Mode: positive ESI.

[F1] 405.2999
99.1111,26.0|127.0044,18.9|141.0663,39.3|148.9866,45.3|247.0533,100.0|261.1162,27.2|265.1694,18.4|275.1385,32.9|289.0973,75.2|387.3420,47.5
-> Ion formula probably C25H41O4+. This scan alone may not settle the call. Some main peaks are unassigned, so the spectrum may be mixed. Elutes at 33.0 min.

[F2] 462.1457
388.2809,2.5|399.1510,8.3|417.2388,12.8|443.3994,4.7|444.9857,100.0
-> Likely siloxane background ion. This scan alone may not settle the call. Elutes at 33.3 min.

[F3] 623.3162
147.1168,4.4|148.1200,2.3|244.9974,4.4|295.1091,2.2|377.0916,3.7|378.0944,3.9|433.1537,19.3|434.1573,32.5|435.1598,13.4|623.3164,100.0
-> Ion formula probably C33H51O7P2+. The selected precursor is its M+2 isotope peak. Elutes at 33.5 min.

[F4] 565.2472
159.0800,15.8 <C11H11O+>|215.1427,38.2 <C15H19O+>|223.0515,100.0 <C11H12O3P+>|271.2054,42.8 <C19H27O+>|279.1141,70.9 <C15H20O3P+>|377.0909,25.6 <C15H23O7P2+>|397.0601,15.7 <C17H19O7P2+>|453.1221,60.5 <C21H27O7P2+>|509.1843,75.7 <C25H35O7P2+ (loss of C4H8)>|565.2469,46.1 <C29H43O7P2+ (precursor)>
-> Ion formula probably C29H43O7P2+. Elutes at 33.6 min.

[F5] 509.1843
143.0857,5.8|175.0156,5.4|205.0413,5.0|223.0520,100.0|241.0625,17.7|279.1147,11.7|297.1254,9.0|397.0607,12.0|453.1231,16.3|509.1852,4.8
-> Likely metal adduct ion. Elutes at 33.7 min.

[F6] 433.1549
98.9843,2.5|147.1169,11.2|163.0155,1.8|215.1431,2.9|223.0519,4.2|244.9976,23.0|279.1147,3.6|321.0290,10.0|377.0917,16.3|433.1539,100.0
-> Precursor loses C4H8 to 377.0917. By mass alone: 147.1169 C11H15+. Elutes at 33.9 min.

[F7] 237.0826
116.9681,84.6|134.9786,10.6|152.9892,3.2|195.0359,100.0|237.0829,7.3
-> Reads as calcium adduct ion (CaC8H21O3S+). Elutes at 34.1 min.

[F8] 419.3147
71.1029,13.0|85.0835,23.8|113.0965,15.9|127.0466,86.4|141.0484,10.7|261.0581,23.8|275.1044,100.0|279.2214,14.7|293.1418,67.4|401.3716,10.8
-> Ion formula probably C26H43O4+. This scan alone may not settle the call. Some main peaks are unassigned, so the spectrum may be mixed. Elutes at 34.2 min.

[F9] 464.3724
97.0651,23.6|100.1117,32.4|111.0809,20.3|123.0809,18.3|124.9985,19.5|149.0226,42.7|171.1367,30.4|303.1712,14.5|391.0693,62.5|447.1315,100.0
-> Composition C28H50NO4+; not identified further. This scan alone may not settle the call. Elutes at 34.2 min.

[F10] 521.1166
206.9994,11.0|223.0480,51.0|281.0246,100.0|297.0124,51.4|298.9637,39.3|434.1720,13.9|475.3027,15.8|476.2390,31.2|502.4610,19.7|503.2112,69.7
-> Likely siloxane background ion. This scan alone may not settle the call. Elutes at 34.3 min.

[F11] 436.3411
98.9842,62.7|100.1122,100.0|109.1003,6.6 <C8H13+>|118.0098,5.5|149.0233,49.5 <C8H5O3+>|210.9499,8.8|251.0464,6.8|302.2451,4.8|330.3211,7.1|412.8262,5.3
-> Ion formula probably C26H46NO4+. Another ion of the same compound would help confirm this. Elutes at 34.3 min.

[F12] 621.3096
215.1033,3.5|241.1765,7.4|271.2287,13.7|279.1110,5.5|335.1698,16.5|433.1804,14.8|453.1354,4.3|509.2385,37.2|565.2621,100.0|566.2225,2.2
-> Composition C33H51O7P2+; not identified further. This scan alone may not settle the call. Elutes at 34.5 min.

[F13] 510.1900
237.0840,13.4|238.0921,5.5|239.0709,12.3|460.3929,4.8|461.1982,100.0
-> Ranked ion formulas (unconfirmed): C23H32N3O8S+ 0.14. Elutes at 34.9 min.

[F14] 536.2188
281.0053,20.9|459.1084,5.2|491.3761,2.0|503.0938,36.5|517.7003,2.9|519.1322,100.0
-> Likely siloxane background ion. This scan alone may not settle the call. Elutes at 34.9 min.

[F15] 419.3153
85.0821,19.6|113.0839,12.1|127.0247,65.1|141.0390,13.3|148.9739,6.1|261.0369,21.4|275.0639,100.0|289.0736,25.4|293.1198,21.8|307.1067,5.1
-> Ion formula probably C26H43O4+. This scan alone may not settle the call. Some main peaks are unassigned, so the spectrum may be mixed. Elutes at 35.2 min.

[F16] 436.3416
95.0854,7.4 <C7H11+>|97.0649,8.2 <C6H9O+>|98.9842,45.4|100.1121,100.0|109.1013,6.9 <C8H13+>|149.0231,42.7 <C8H5O3+>|251.0455,13.1|376.2854,6.2 <C23H38NO3+ (loss of C3H8O)>|394.2970,6.4 <C23H40NO4+ (loss of C3H6)>|436.3438,12.6 <C26H46NO4+ (precursor)>
-> Ion formula probably C26H46NO4+. The call may need more than this one scan. Elutes at 35.2 min.

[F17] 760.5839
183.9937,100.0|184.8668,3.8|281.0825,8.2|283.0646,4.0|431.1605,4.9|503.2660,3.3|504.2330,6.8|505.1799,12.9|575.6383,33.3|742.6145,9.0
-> Probably PC 34:1, C42H82NO8P, as [M+H]+. Elutes at 35.3 min.

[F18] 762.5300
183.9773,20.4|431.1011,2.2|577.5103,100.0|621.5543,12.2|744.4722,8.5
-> Ion formula probably C40H77NO10P+. This scan alone may not settle the call. Elutes at 35.4 min.

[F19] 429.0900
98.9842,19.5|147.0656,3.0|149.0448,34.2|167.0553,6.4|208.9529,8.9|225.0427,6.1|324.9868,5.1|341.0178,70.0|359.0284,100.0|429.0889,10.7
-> Likely siloxane background ion. Elutes at 35.4 min.

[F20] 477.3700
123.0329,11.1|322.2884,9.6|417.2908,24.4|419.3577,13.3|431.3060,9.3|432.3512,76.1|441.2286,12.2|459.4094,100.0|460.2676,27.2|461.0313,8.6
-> Ion formula probably C28H49N2O4+. This scan alone may not settle the call. Elutes at 35.7 min.

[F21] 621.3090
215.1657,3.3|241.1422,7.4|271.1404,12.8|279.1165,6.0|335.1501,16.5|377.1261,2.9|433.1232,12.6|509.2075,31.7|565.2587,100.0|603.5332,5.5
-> Composition C33H51O7P2+; not identified further. This scan alone may not settle the call. Elutes at 35.7 min.

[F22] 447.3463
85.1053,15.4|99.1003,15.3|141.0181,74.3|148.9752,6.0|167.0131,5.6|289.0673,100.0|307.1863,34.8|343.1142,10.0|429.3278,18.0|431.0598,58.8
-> Ion formula probably C28H47O4+. Some main peaks are unassigned, so the spectrum may be mixed. Elutes at 35.8 min.

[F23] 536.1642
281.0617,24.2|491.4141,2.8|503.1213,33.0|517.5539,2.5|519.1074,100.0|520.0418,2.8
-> Likely siloxane background ion. This scan alone may not settle the call. Elutes at 35.9 min.

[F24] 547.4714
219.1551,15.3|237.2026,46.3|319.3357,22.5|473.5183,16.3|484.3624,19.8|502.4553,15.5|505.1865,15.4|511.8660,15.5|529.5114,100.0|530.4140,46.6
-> Composition C35H63O4+; not identified further. This scan alone may not settle the call. Some main peaks are unassigned, so the spectrum may be mixed. Elutes at 36.0 min.

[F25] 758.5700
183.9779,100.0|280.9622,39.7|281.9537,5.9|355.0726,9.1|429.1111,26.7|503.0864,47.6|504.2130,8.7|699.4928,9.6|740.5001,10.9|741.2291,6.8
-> Ion formula probably C42H81NO8P+. This scan alone may not settle the call. Some main peaks are unassigned, so the spectrum may be mixed. Elutes at 36.1 min.

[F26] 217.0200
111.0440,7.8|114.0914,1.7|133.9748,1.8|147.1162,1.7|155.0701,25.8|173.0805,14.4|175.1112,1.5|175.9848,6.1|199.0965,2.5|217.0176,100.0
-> Not annotated. Elutes at 36.1 min.

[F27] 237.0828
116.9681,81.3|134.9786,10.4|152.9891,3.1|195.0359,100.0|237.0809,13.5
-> Reads as calcium adduct ion (CaC8H21O3S+). Elutes at 36.2 min.

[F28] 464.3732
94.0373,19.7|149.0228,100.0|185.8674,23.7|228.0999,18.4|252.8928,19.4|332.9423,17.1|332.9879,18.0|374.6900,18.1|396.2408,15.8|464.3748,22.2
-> Ion formula probably C28H50NO4+. Elutes at 36.3 min.

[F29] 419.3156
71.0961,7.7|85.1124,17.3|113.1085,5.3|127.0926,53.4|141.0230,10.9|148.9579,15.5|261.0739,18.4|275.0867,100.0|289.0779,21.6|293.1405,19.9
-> Ion formula probably C26H43O4+. This scan alone may not settle the call. Some main peaks are unassigned, so the spectrum may be mixed. Elutes at 36.4 min.

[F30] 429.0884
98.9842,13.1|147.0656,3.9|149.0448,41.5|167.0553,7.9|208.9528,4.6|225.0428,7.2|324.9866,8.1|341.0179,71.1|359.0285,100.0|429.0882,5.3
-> Likely siloxane background ion. Elutes at 36.4 min.

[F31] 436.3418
98.9842,51.0|100.1121,100.0|113.0595,6.1 <C6H9O2+>|123.0804,7.1 <C8H11O+>|149.0232,40.3 <C8H5O3+>|151.1480,5.8 <C11H19+>|179.8761,6.8|264.2685,10.3 <C18H34N+>|311.7318,5.1|324.2318,36.1
-> Ion formula probably C26H46NO4+. Another ion of the same compound would help confirm this. Elutes at 36.4 min.

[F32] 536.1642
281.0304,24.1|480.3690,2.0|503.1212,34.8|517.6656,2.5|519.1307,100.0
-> Likely siloxane background ion. This scan alone may not settle the call. Elutes at 37.0 min.

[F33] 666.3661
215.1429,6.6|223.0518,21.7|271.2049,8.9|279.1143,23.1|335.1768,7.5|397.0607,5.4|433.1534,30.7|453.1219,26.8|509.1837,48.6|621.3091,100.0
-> Ranked ion formulas (unconfirmed): C29H57NNaO14+ 0.12. Precursor loses C2H7N to 621.3091. Elutes at 37.0 min.

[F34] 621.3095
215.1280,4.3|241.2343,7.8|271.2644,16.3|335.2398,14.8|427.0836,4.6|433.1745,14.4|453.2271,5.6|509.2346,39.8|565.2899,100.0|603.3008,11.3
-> Composition C33H51O7P2+; not identified further. This scan alone may not settle the call. Elutes at 37.2 min.

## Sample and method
Source: Mus musculus
Acquired on: LTQ Orbitrap Velos
Sample metadata: method: lipidomics LC-MS/MS positive mode, LTQ Orbitrap Velos; material: lung; time: 2 days
Title: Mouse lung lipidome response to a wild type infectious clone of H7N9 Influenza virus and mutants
Tags: omics, lipidomics, H7N9
